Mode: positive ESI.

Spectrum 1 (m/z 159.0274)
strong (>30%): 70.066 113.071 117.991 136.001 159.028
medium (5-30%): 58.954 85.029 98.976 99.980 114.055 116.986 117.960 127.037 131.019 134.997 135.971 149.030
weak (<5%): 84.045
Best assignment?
No formula scored well. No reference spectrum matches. RT 0.4 min.

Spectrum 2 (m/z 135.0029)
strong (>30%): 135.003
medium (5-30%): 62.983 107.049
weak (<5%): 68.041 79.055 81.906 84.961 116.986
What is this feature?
No formula scored well. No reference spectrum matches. RT 0.5 min.

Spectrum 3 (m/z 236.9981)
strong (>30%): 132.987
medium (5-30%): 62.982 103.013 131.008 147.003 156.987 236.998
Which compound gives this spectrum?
Candidate ion formulas, none certain: C7H10O5PS+, score 0.43. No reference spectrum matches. RT 0.4 min.

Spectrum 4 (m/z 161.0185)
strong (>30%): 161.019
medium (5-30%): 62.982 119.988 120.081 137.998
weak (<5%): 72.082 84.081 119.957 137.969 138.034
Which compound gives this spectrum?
No formula scored well. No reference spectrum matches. RT 0.5 min.

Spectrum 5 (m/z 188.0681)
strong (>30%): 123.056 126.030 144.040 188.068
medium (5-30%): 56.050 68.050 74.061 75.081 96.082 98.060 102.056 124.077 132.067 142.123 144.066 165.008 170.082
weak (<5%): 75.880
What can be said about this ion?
The ion is C9H11NNaO2+. This ion alone may not settle the call. Much of the strong signal is not assigned to this ion. RT 0.5 min.

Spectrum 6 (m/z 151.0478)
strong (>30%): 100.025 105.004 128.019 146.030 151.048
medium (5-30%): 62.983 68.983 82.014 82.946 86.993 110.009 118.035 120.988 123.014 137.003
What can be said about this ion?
The ion is C5H8N2NaO2+. This ion alone may not settle the call. Much of the strong signal is not assigned to this ion. RT 0.4 min.

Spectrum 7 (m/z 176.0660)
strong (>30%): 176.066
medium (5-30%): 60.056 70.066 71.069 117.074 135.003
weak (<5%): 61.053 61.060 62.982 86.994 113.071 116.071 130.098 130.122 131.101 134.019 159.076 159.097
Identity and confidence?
Mass differences fit C3H6 to 134.019. By mass alone: 113.071 C5H9N2O+. No formula scored well. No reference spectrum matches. RT 0.4 min.

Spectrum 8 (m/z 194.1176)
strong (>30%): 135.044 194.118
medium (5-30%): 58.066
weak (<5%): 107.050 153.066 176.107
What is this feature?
[M]+ of C11H16NO2; best candidate, uncertain: (4-carboxyphenyl)methyl-trimethylazanium, C[N+](C)(C)Cc1ccc(C(=O)O)cc1. RT 0.4 min.
Structure candidates for C11H16NO2 [M]+, most likely first: (4-carboxyphenyl)methyl-trimethylazanium, C[N+](C)(C)Cc1ccc(C(=O)O)cc1 (58%) | (3-carboxyphenyl)methyl-trimethylazanium, C[N+](C)(C)Cc1cccc(C(=O)O)c1 (6%) | other (36%)
Peaks: 194.118 C11H16NO2+ precursor | 176.107 C11H14NO+ loss of H2O | 135.044 C8H7O2+ loss of C3H9N | 107.050 C7H7O+ loss of C4H9NO | 58.066 C3H8N+

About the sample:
Organism: Homo sapiens
Instrument: Q Exactive
This injection: method: C18 reverse phase, positive mode, Q Exactive; extract: methanol-water (4:1); clinical group: Alzheimer's disease or chronic illness; material: cerebrospinal fluid
Data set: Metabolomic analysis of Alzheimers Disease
